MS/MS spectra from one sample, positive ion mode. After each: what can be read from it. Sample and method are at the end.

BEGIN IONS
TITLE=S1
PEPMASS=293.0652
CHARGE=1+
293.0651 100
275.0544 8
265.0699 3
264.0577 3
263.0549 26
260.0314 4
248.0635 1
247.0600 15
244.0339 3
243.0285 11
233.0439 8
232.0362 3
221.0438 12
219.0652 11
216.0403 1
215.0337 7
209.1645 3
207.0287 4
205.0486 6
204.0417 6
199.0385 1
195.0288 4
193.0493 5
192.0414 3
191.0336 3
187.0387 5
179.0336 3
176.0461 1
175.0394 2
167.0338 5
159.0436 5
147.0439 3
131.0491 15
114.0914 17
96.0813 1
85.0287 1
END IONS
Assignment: Low-mass fragments fit 114.0914 C6H12NO+. No confident formula. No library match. Eluted at 2.1 min.

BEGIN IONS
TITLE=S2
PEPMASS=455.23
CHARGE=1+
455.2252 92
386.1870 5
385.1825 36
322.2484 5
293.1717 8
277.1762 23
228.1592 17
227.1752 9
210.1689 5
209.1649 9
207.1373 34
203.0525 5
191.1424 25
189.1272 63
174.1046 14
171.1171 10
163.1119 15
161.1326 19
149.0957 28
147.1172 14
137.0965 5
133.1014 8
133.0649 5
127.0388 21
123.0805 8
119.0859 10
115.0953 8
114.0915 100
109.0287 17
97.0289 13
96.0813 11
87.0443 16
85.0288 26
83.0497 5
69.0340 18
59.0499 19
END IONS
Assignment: Low-mass fragments fit 171.1171 C13H15+, 163.1119 C11H15O+, 161.1326 C12H17+, 137.0965 C9H13O+, 127.0388 C6H7O3+, 123.0805 C8H11O+, 119.0859 C9H11+, 114.0915 C6H12NO+, 109.0287 C6H5O2+, 97.0289 C5H5O2+, 96.0813 C6H10N+, 87.0443 C4H7O2+, 85.0288 C4H5O2+, 69.0340 C4H5O+. No confident formula. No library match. Eluted at 2.3 min.

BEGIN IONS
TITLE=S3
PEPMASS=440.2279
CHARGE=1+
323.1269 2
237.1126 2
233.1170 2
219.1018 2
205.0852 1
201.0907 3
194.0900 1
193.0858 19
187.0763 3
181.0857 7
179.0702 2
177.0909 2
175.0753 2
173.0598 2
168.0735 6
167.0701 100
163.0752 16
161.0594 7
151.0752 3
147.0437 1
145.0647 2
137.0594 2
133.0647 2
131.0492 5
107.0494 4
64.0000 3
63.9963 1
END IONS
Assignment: No confident formula. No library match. Eluted at 2.3 min.

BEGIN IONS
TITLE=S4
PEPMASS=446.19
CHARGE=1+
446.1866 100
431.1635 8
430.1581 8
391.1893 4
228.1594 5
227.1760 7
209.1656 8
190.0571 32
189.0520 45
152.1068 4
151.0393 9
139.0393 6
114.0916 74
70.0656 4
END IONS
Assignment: Low-mass fragments fit 152.1068 C9H14NO+, 139.0393 C7H7O3+, 114.0916 C6H12NO+. No confident formula. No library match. Eluted at 2.3 min.

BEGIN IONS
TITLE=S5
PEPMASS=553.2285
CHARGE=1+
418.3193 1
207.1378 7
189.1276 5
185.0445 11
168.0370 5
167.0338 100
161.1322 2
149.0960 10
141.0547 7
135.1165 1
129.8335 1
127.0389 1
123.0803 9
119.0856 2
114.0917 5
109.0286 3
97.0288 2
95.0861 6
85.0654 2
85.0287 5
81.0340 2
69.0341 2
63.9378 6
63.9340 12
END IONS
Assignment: Low-mass fragments fit 149.0960 C10H13O+, 141.0547 C7H9O3+, 123.0803 C8H11O+, 95.0861 C7H11+. No confident formula. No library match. Eluted at 2.3 min.

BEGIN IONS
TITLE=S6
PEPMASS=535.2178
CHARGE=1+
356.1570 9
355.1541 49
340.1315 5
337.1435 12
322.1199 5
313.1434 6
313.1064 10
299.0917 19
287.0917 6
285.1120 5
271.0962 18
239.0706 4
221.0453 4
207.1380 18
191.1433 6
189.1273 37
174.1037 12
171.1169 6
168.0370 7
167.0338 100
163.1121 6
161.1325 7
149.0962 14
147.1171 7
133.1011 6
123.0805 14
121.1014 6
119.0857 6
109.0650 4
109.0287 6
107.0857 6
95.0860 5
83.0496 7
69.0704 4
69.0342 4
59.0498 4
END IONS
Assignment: Low-mass fragments fit 171.1169 C13H15+, 163.1121 C11H15O+, 161.1325 C12H17+, 149.0962 C10H13O+, 123.0805 C8H11O+, 119.0857 C9H11+, 109.0287 C6H5O2+, 107.0857 C8H11+, 83.0496 C5H7O+. No confident formula. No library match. Eluted at 2.3 min.

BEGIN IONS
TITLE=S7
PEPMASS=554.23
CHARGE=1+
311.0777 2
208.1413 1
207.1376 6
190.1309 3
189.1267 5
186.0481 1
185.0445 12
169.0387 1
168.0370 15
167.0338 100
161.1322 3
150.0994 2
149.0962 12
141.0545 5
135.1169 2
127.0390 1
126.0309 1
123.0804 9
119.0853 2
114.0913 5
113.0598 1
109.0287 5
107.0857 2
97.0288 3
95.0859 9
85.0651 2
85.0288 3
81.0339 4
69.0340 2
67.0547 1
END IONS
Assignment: Ion formula probably C27H37O12+. What was isolated is the M+1 isotope of that ion. Eluted at 2.4 min.

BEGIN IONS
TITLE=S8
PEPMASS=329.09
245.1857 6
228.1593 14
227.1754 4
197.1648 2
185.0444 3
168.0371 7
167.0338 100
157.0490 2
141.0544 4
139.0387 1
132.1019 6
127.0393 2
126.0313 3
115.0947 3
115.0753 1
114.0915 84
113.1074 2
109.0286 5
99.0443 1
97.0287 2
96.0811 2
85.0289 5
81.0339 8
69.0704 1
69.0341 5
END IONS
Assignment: Low-mass fragments fit 132.1019 C6H14NO2+, 114.0915 C6H12NO+, 85.0289 C4H5O2+, 81.0339 C5H5O+, 69.0341 C4H5O+. No confident formula. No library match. Eluted at 2.6 min.

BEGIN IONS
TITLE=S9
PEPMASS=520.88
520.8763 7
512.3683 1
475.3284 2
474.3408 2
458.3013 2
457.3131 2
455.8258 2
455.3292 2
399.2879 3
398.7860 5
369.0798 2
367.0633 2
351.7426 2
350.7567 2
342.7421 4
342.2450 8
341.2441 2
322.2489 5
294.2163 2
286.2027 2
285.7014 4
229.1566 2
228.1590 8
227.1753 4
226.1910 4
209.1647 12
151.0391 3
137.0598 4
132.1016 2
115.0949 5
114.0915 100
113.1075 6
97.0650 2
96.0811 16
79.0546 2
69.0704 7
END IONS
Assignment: Low-mass fragments fit 114.0915 C6H12NO+, 113.1075 C6H13N2+, 96.0811 C6H10N+, 69.0704 C5H9+. No confident formula. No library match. Eluted at 2.6 min.

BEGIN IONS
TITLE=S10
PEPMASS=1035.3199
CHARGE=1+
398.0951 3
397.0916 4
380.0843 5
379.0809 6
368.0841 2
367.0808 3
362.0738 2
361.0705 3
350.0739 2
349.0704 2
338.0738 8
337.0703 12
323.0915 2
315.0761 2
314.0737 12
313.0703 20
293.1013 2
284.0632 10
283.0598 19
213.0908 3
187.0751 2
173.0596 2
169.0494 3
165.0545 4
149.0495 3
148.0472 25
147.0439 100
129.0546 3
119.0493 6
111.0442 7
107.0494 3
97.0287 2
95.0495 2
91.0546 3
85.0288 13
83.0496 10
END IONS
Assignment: Low-mass fragments fit 111.0442 C6H7O2+, 85.0288 C4H5O2+, 83.0496 C5H7O+. No confident formula. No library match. Eluted at 2.6 min.

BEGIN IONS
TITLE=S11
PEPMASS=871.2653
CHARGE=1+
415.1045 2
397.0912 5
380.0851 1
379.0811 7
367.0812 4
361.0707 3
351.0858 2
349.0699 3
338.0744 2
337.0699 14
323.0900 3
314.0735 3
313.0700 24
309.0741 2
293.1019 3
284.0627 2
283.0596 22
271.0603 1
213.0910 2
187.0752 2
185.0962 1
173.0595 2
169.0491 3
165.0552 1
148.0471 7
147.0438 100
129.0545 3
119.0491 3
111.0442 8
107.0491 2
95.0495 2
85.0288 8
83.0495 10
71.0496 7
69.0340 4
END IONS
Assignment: Low-mass fragments fit 111.0442 C6H7O2+, 85.0288 C4H5O2+, 83.0495 C5H7O+, 71.0496 C4H7O+. No confident formula. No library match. Eluted at 2.6 min.

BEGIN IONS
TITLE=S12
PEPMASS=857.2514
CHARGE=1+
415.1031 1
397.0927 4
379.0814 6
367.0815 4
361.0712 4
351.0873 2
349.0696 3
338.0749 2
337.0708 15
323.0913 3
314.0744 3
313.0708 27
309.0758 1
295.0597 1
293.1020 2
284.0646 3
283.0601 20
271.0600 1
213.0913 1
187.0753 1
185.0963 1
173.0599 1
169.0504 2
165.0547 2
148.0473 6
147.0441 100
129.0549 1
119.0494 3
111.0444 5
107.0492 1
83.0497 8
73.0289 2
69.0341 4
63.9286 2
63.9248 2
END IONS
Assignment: Low-mass fragments fit 111.0444 C6H7O2+, 83.0497 C5H7O+. No confident formula. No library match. Eluted at 2.7 min.

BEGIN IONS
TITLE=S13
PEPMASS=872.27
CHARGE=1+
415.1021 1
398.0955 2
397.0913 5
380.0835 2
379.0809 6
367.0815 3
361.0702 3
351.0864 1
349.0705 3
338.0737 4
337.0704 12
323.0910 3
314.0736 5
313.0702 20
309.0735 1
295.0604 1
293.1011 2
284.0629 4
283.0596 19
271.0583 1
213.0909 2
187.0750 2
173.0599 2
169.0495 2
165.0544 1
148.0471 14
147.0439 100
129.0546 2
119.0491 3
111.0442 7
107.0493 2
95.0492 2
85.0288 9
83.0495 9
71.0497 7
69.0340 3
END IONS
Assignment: Ion formula probably C42H47O20+. What was isolated is the M+1 isotope of that ion. Eluted at 2.7 min.

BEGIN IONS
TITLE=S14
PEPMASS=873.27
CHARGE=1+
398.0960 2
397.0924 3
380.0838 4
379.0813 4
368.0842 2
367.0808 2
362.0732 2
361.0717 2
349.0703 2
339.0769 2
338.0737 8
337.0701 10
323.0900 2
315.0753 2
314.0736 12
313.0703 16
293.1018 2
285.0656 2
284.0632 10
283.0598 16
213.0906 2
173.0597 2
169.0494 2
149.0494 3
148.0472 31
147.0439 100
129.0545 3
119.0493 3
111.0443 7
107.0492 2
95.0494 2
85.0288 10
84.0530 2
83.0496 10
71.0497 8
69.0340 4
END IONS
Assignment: Low-mass fragments fit 111.0443 C6H7O2+, 85.0288 C4H5O2+, 83.0496 C5H7O+, 71.0497 C4H7O+. No confident formula. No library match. Eluted at 2.7 min.

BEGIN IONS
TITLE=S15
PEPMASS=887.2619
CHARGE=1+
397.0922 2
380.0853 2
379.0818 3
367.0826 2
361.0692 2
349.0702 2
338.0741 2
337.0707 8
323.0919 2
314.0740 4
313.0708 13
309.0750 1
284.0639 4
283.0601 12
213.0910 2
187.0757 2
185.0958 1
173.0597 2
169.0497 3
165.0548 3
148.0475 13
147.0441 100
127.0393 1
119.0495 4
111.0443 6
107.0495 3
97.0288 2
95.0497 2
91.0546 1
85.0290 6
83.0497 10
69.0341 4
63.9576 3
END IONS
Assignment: Low-mass fragments fit 111.0443 C6H7O2+, 85.0290 C4H5O2+, 83.0497 C5H7O+. No confident formula. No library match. Eluted at 2.7 min.

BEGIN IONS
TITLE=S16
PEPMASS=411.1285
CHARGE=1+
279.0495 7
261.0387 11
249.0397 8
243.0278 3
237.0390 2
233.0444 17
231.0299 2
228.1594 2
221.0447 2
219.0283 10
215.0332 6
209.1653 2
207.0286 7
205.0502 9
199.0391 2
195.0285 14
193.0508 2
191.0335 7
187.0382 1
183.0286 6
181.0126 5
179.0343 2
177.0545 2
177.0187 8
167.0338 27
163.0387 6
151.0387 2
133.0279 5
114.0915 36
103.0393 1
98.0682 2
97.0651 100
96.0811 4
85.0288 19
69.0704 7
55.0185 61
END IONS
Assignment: Low-mass fragments fit 114.0915 C6H12NO+, 97.0651 C6H9O+, 85.0288 C4H5O2+, 69.0704 C5H9+. No confident formula. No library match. Eluted at 2.8 min.

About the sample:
Source: Euphorbiaceae
Instrument: Q-Exactive Plus
Preparation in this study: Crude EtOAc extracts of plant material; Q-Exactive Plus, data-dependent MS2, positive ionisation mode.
Method: Q-Exactive Plus, ddMS2, positive mode
Setting: New Caledonia
Extract: ethyl acetate
Material: plant crude extract
Data set: New Caledonian Euphorbiaceae part1
